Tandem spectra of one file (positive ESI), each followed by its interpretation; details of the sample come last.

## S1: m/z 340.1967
87.0441 32 C4H7O2+
89.0598 35 C4H9O2+
103.0390 100 C4H7O3+
131.0703 13 C6H11O3+
133.0859 42 C6H13O3+
147.0653 16 C6H11O4+
248.1292 12
259.0967 13
276.1257 19
277.1073 15
294.1348 18
304.1201 16
305.1030 15
305.1395 14
322.1299 46
322.1658 14
323.1131 21
323.1506 12
Result: [M+NH4]+ of C14H26O8; best candidate, uncertain: 1,4,7,10,13,16,19-heptaoxacyclohenicosan-2-one, O=C1COCCOCCOCCOCCOCCOCCO1. A better scan would help confirm this. Elutes at 4.1 min.
Candidates for C14H26O8 [M+NH4]+, with the chance of each: 1,4,7,10,13,16,19-heptaoxacyclohenicosan-2-one, O=C1COCCOCCOCCOCCOCCOCCO1: 0.58; something else: 0.42

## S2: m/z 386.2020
103.0390 37 C4H7O3+
103.0754 7 C5H11O2+
117.0547 100 C5H9O3+
161.0810 11 C7H13O4+
164.1071 8 C10H14NO+
287.1283 9
305.1021 7
305.1386 10
315.1233 5
323.1126 8
323.1494 6
333.0962 5
333.1337 13
342.2190 6
351.1068 11
351.1446 18
369.1171 6
369.1566 7
Result: [M+NH4]+ of C15H28O10; a weak lead is COC(=O)COCCOCCOCCOCCOCCOCC(=O)O or something close to it. Elutes at 4.3 min.
Candidates for C15H28O10 [M+NH4]+, with the chance of each: COC(=O)COCCOCCOCCOCCOCCOCC(=O)O: 0.25; something else: 0.75

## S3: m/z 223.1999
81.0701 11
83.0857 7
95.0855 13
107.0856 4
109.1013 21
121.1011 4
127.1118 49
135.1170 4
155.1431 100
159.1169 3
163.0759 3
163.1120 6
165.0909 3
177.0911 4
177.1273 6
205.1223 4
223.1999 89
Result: No confident match or formula. Elutes at 6.6 min.

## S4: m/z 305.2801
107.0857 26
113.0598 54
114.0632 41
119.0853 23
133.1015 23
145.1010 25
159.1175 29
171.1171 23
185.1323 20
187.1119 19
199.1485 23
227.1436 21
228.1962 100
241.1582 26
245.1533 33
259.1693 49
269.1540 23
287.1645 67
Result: Ion formula C16H37N2O3+; adduct and structure open. This ion alone may not settle the call. Elutes at 8.6 min.

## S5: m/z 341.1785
81.0700 12 C6H9+
83.0857 22 C6H11+
91.0544 12 C7H7+
95.0856 13 C7H11+
97.1013 13 C7H13+
107.0492 45 C7H7O+
111.1169 11 C8H15+
121.0647 11 C8H9O+
133.0649 20 C9H9O+
144.0937 13 C11H12+•
147.0804 21 C10H11O+
161.0962 18 C11H13O+
171.0113 29 C7H7O3S+
185.0268 100 C8H9O3S+
199.0424 15 C9H11O3S+
225.0572 13 C11H13O3S+
323.1664 29
341.1752 48 C18H29O4S+ (precursor)
Result: Best ion formula, uncertain: C18H29O4S+. Elutes at 8.7 min.

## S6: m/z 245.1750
81.0701 33 C6H9+
83.0856 34 C6H11+
93.0699 35 C7H9+
95.0856 17 C7H11+
97.0649 18 C6H9O+
97.1013 26 C7H13+
107.0857 34 C8H11+
121.1014 27 C9H13+
125.0964 38 C8H13O+
149.1327 100 C11H17+ (loss of C2H8O4)
159.1168 35 C12H15+ (loss of CH10O4)
167.1430 50 C11H19O+ (loss of C2H6O3)
177.1275 16 C12H17O+ (loss of CH8O3)
185.1328 18
189.1124 29 C9H17O4+ (loss of C4H8)
199.1116 16
227.1438 27
245.1753 54 C13H25O4+ (precursor)
Result: C13H25O4+; most likely C13H24O4 as [M+H]+. No structure assigned. Elutes at 9.6 min.
Candidates for C13H24O4 [M+H]+, with the chance of each: 12-methoxy-12-oxododecanoic acid, COC(=O)CCCCCCCCCCC(=O)O: 0.09; Brassylic acid, O=C(O)CCCCCCCCCCCC(=O)O: 0.03; something else: 0.88

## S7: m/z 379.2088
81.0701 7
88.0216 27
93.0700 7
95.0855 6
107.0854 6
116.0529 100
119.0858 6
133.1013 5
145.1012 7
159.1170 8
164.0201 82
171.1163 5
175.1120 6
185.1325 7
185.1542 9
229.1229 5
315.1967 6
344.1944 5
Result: Low-mass fragments fit 171.1163 C13H15+, 159.1170 C12H15+, 145.1012 C11H13+, 133.1013 C10H13+, 119.0858 C9H11+, 107.0854 C8H11+, 95.0855 C7H11+, 93.0700 C7H9+, 81.0701 C6H9+. Tentative formulas, best first: C17H35N2O3S2+ (score 0.41, explains 90%). Elutes at 9.7 min.

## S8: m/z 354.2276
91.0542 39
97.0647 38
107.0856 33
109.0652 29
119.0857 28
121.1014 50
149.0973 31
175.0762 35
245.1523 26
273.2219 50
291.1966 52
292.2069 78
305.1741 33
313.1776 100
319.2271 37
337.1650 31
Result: Best ion formula, uncertain: C19H32NO5+. A better scan would help confirm this. Elutes at 9.8 min.

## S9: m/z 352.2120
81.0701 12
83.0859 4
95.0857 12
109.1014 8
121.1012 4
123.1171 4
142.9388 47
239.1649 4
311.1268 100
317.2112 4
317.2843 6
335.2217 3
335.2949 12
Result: Best ion formula, uncertain: C19H30NO5+. Some main peaks are unassigned, so the spectrum may be mixed. Elutes at 9.9 min.

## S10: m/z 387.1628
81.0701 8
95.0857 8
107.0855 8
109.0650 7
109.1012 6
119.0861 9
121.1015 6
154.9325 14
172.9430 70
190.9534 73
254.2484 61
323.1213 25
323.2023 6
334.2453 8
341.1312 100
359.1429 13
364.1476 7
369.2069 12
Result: Low-mass fragments fit 121.1015 C9H13+, 119.0861 C9H11+, 109.1012 C8H13+, 109.0650 C7H9O+, 107.0855 C8H11+, 95.0857 C7H11+, 81.0701 C6H9+. Elutes at 9.9 min.

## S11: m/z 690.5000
85.1014 20 C6H13+
87.0443 8 C4H7O2+
89.0598 100 C4H9O2+
117.0912 9 C6H13O2+
127.1482 4 C9H19+
131.0706 4
133.0860 48 C6H13O3+
171.1745 4
177.1124 16 C8H17O4+
215.2009 5 C13H27O2+
259.2275 5 C15H31O3+
549.4860 7
673.4707 3
Result: [M+NH4]+ of C33H68O13; best candidate, uncertain: CCCCCCCCCOCCOCCOCCOCCOCCOCCOCCOCCOCCOCCOCCOCCO. Elutes at 10.0 min.
Candidates for C33H68O13 [M+NH4]+, with the chance of each: CCCCCCCCCOCCOCCOCCOCCOCCOCCOCCOCCOCCOCCOCCOCCO: 0.51; something else: 0.49

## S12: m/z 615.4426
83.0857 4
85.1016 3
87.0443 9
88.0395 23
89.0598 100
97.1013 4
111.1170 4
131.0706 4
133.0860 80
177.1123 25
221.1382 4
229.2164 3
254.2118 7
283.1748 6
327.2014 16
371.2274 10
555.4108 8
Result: Low-mass fragments fit 133.0860 C6H13O3+, 89.0598 C4H9O2+, 88.0395 C3H6NO2+, 87.0443 C4H7O2+. Tentative formulas, best first: C29H63N2O11+ (score 0.09, explains 97%). Elutes at 10.1 min.

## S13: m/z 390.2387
95.0855 3 C7H11+
137.0960 2 C9H13O+
219.1002 4 C11H13N3O2+•
234.9759 3
245.2023 3 C16H25N2+
264.1936 3
273.1592 3 C16H21N2O2+
274.1558 3 C15H20N3O2+
276.1706 2 C15H22N3O2+
289.1788 7 C16H23N3O2+•
290.1861 12 C16H24N3O2+
304.1297 2 C15H18N3O4+ (loss of C6H14)
319.1537 4 C16H21N3O4+•
344.2463 3
355.2271 7
356.2330 10
372.2277 3 C21H30N3O3+ (loss of H2O)
390.2391 100 C21H32N3O4+ (precursor)
Result: Best ion formula, uncertain: C21H32N3O4+. Elutes at 10.2 min.

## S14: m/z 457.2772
93.0700 1
95.0857 2 C7H11+
109.1012 1
119.0857 2
137.0964 2
227.2013 3 C14H27O2+
231.0842 44 C8H16NaO6+
266.0133 1
275.1099 11 C10H20NaO7+
346.9278 1
399.2714 3 C20H40NaO6+ (loss of C2H2O2)
413.2510 2 C20H38NaO7+ (loss of C2H4O)
457.2777 100 C22H42NaO8+ (precursor)
Result: Best ion formula, uncertain: C22H42NaO8+. Elutes at 10.6 min.

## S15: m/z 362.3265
81.0702 81 C6H9+
83.0858 55 C6H11+
89.0596 100
93.0702 48 C7H9+
95.0856 98 C7H11+
99.0442 81 C5H7O2+
101.0595 47 C5H9O2+
103.0396 49 C4H7O3+
107.0704 82 C4H11O3+
109.1015 88 C8H13+
113.0599 66 C6H9O2+
121.1009 91 C9H13+
129.0541 58 C6H9O3+
161.1322 61 C12H17+
173.0960 64
228.2052 61
297.1387 47
347.0580 53
Result: Best ion formula, uncertain: C20H44NO4+. Elutes at 11.0 min.

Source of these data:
Source given for the study: environmental samples
MS platform: Q Exactive
Preparation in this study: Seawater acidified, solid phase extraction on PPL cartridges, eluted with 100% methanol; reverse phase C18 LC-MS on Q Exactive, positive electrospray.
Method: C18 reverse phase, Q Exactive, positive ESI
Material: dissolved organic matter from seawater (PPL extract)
Extract: solid phase extraction (PPL), methanol
Project: Lab ETNP 2017 and 2018
